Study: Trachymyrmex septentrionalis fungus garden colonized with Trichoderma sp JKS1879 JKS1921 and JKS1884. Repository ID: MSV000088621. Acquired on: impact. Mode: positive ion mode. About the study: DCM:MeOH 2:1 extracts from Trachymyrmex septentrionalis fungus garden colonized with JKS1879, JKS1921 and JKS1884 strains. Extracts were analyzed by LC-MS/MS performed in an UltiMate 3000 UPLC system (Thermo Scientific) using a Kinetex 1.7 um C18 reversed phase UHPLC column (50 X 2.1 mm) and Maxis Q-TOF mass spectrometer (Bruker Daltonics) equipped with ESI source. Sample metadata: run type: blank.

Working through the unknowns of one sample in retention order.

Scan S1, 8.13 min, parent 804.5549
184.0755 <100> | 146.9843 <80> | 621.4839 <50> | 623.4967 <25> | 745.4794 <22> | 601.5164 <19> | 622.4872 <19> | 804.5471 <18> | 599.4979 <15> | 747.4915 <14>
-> The ion is C44H80NNaO8P+. Likely class: Glycerophospholipids. A better scan would help confirm this.

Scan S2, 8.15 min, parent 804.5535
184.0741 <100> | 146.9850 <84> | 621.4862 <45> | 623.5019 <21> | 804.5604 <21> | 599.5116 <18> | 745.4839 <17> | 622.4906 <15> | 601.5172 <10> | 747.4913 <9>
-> The ion is C44H80NNaO8P+. Likely class: Glycerophospholipids. A better scan would help confirm this.

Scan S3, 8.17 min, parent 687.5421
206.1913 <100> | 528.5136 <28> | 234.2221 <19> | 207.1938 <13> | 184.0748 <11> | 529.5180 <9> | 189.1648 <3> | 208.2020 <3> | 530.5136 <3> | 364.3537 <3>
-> Likely the lipid PE-Cer 36:2;O2 (C38H75N2O6P, [M+H]+).

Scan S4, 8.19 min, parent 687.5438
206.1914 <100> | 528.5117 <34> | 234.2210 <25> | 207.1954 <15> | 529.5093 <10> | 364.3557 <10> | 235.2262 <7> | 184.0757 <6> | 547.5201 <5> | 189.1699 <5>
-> Likely the lipid PE-Cer 36:2;O2 (C38H75N2O6P, [M+H]+).

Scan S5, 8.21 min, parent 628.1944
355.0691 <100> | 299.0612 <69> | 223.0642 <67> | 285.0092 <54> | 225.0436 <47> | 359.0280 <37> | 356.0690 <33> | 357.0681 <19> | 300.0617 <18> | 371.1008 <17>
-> Reads as siloxane background ion.

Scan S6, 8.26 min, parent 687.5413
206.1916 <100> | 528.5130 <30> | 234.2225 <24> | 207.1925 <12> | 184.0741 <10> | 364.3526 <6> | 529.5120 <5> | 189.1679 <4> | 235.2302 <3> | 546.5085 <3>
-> Fragments: 234.2225 C16H28N+, 206.1916 C14H24N+, 184.0741 C5H15NO4P+. Likely the lipid PE-Cer 36:2;O2 (C38H75N2O6P, [M+H]+).

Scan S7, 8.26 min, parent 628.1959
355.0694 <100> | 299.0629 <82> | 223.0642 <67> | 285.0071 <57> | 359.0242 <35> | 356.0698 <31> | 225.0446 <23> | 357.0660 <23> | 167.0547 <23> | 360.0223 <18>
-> Reads as siloxane background ion.

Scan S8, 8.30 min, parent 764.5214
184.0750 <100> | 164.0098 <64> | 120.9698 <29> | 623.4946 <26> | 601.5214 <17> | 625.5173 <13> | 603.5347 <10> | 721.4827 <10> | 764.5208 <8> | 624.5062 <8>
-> Fragment formulas: 164.0098 C2H8NNaO4P+, 120.9698 C2H2O4P+. Best ion formula, uncertain: C41H76NNaO8P+.

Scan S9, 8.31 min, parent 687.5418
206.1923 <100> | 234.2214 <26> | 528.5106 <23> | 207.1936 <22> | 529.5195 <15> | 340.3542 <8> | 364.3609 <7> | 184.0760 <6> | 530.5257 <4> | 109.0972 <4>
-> Likely the lipid PE-Cer 36:2;O2 (C38H75N2O6P, [M+H]+).

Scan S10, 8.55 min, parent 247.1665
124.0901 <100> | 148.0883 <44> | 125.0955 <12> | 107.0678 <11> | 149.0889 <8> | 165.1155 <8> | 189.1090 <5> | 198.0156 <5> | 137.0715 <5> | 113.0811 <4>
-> Best ion formula, uncertain: C12H19N6+. This spectrum alone may not be enough to confirm it. Some main peaks are unassigned, so the spectrum may be mixed.

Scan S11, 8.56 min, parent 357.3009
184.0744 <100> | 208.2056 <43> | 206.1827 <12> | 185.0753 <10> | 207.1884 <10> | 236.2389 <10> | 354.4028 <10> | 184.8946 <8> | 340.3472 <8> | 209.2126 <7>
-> Formula candidates: C22H37N4+ 0.15.

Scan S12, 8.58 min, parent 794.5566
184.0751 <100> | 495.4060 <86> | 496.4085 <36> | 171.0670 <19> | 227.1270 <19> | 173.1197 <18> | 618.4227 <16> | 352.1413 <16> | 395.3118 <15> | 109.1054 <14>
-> Unknown.

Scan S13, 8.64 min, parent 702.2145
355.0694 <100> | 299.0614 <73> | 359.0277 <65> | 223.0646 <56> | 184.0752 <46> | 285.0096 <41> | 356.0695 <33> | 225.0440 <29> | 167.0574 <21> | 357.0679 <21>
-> Reads as siloxane background ion.

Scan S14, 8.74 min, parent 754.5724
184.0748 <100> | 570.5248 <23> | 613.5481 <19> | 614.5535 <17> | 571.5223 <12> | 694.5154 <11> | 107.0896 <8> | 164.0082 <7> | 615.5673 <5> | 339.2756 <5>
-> Best ion formula, uncertain: C43H81NO7P+. Likely class: Glycerophospholipids.

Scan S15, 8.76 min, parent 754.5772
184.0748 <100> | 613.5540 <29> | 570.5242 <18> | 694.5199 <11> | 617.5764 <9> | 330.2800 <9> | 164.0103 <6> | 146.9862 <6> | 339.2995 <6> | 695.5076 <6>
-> Best ion formula, uncertain: C43H81NO7P+. Likely class: Glycerophospholipids.

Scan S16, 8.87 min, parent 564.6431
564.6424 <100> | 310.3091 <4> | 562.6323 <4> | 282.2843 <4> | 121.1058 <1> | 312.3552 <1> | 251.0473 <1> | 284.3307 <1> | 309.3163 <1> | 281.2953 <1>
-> Best ion formula, uncertain: C39H82N+.

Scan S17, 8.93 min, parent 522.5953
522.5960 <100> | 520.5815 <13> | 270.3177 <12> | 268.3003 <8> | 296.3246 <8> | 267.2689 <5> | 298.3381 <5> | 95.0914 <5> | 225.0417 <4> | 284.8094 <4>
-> Fragments: 270.3177 C18H40N+, 268.3003 C18H38N+. Best ion formula, uncertain: C36H76N+.

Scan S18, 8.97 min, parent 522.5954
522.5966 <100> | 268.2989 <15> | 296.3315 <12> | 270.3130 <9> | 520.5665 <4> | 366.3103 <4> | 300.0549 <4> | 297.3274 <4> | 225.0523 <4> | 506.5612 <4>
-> Best ion formula, uncertain: C36H76N+.

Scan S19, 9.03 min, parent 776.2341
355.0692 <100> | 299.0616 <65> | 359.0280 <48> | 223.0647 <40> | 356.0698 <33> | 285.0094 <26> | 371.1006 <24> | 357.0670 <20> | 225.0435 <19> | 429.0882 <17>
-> Reads as siloxane background ion.

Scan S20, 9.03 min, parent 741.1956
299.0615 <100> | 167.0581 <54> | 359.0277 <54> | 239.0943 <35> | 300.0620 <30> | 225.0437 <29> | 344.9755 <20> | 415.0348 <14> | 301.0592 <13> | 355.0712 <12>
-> Reads as siloxane background ion.

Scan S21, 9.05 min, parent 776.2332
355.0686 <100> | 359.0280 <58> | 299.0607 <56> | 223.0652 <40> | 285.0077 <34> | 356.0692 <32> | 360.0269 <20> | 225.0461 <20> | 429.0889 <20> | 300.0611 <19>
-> Reads as siloxane background ion.

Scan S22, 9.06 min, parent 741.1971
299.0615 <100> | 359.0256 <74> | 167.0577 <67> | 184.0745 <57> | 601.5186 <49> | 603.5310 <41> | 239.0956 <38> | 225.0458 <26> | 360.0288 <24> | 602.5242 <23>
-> Reads as siloxane background ion. A better scan would help confirm this.

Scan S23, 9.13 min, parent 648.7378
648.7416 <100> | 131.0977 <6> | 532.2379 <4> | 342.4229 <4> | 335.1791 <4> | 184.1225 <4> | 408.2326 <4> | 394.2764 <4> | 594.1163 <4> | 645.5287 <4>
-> Best ion formula, uncertain: C45H94N+. A better scan would help confirm this.

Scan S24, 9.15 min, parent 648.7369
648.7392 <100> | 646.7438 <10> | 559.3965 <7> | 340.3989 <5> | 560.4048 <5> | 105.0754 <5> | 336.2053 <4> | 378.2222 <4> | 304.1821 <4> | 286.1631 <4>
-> Best ion formula, uncertain: C45H94N+. A better scan would help confirm this.

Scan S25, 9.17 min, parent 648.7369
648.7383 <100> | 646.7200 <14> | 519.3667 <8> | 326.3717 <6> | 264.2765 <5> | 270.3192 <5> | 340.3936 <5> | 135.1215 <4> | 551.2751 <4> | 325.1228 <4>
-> Best ion formula, uncertain: C45H94N+.

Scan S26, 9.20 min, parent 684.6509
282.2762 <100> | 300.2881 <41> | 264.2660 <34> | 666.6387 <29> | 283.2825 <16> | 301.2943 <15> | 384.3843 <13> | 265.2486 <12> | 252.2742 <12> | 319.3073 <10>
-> The ion is C42H86NO5+. A better scan would help confirm this. Some main peaks are unassigned, so the spectrum may be mixed.

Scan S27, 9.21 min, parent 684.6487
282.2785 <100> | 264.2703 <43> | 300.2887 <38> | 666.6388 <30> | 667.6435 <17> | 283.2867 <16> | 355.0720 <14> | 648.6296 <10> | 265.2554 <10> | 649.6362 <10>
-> A weak lead: Cer 42:0;O4, C42H85NO5, [M+H]+.

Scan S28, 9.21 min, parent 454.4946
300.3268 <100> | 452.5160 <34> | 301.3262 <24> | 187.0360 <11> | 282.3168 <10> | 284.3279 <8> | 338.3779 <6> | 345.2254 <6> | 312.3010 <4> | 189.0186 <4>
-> Peaks explained: 338.3779 C23H48N+, 300.3268 C19H42NO+, 282.3168 C19H40N+. Best ion formula, uncertain: C30H64NO+.

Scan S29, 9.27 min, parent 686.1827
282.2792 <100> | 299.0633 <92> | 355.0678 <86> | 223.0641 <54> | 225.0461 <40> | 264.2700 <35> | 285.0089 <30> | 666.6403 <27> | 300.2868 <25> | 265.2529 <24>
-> Reads as siloxane background ion.

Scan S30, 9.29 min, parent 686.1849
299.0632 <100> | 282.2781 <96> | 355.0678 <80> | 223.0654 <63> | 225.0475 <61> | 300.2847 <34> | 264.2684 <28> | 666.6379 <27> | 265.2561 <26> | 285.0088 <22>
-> Reads as siloxane background ion.
